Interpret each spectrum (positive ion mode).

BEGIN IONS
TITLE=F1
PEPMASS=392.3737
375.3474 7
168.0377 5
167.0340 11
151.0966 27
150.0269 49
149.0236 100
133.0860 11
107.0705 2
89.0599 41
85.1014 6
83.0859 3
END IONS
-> Ion formula probably C22H50NO4+. RT 12.0 min.

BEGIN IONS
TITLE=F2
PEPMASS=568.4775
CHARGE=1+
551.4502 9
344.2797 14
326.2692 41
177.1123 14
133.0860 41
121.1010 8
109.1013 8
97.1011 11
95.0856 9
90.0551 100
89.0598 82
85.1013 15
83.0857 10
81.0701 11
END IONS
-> Ion formula probably C30H66NO8+. RT 11.9 min.

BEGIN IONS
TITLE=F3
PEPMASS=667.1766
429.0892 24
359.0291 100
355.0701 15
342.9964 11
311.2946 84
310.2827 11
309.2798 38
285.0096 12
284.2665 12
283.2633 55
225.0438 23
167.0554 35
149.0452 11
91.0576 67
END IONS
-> Likely siloxane background ion. RT 12.0 min.

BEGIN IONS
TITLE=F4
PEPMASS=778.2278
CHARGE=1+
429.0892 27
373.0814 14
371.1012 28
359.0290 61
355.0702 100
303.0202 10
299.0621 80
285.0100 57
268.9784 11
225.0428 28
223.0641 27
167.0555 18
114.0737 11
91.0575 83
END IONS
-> Likely siloxane background ion. RT 12.0 min.

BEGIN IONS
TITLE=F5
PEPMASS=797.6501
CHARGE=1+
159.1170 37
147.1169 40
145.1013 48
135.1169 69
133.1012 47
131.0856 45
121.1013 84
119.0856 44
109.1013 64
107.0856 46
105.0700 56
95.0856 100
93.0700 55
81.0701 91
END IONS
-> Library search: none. No confident formula. Small ions: 135.1169 C10H15+, 121.1013 C9H13+, 109.1013 C8H13+, 95.0856 C7H11+, 81.0701 C6H9+. RT 12.0 min.

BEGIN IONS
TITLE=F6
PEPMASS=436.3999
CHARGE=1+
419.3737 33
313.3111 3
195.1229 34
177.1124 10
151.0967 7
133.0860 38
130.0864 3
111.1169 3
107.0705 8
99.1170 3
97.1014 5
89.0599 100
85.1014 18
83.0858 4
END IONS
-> Likely 2-[2-[2-(2-hexadecoxyethoxy)ethoxy]ethoxy]ethanol, CCCCCCCCCCCCCCCCOCCOCCOCCOCCO or a close isomer (C24H50O5, [M+NH4]+). RT 11.9 min.
Ranked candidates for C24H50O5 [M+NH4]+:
- 2-[2-[2-(2-hexadecoxyethoxy)ethoxy]ethoxy]ethanol, CCCCCCCCCCCCCCCCOCCOCCOCCOCCO: 73%
- none of these: 27%

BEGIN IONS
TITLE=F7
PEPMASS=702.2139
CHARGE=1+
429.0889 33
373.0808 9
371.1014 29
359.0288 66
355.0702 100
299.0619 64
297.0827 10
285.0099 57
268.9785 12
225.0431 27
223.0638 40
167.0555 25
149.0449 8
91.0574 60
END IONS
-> Likely siloxane background ion. RT 12.0 min.

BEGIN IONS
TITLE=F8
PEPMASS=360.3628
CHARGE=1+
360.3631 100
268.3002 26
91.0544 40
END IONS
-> [M]+ of C25H46N: Cetalkonium, CCCCCCCCCCCCCCCC[N+](C)(C)Cc1ccccc1, or an isomer much like it. Class: Benzene and substituted derivatives. RT 11.9 min.
Ranked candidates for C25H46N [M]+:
- Cetalkonium, CCCCCCCCCCCCCCCC[N+](C)(C)Cc1ccccc1: 97%
- none of these: 3%

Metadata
Source given for the study: environmental samples
Acquired on: Q Exactive
Run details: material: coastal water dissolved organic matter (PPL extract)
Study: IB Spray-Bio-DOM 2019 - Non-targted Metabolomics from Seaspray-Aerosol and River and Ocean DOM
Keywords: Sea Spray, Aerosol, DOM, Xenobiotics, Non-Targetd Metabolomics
